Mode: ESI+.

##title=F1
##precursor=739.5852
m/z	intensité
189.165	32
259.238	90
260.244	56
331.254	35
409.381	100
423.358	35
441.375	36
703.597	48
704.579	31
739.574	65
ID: Best ion formula, uncertain: C42H79N2O8+. Another ion of the same compound would help confirm this. It comes off at 19.2 min.
Fragment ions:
  189.165 C14H21+
  259.238 C14H31N2O2+
  409.381 C25H49N2O2+
  423.358 C25H47N2O3+
  739.574 C42H79N2O8+ precursor

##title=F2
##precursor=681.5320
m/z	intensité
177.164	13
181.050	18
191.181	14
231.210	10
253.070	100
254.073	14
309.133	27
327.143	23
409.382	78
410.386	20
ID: Best ion formula, uncertain: C40H73O8+. Another ion of the same compound would help confirm this. It comes off at 19.0 min.
Fragment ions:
  177.164 C13H21+
  181.050 C9H9O4+
  191.181 C14H23+
  231.210 C17H27+
  253.070 C12H13O6+
  309.133 C16H21O6+
  327.143 C16H23O7+

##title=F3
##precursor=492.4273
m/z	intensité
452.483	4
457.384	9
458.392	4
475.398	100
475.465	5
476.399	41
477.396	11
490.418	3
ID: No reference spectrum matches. No formula scored well. Precursor loses NH3 to 475.398. It comes off at 19.2 min.

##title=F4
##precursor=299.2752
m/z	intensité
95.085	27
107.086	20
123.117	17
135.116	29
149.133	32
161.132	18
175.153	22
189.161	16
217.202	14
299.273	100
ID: Best ion formula, uncertain: C22H35+. A better scan would help confirm this. It comes off at 19.2 min.

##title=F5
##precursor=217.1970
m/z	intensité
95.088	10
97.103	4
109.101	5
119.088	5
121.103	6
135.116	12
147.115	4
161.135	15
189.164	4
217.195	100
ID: Best ion formula, uncertain: C16H25+. A better scan would help confirm this. It comes off at 19.1 min.

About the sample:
Source: Euphorbia weberbaueri
Mass spectrometer: Maxis II q-TOF
Preparation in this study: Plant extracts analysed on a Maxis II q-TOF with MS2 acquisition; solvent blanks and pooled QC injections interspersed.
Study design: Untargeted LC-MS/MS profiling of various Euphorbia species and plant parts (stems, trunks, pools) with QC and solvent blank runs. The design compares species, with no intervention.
Title: Various plant parts
MassIVE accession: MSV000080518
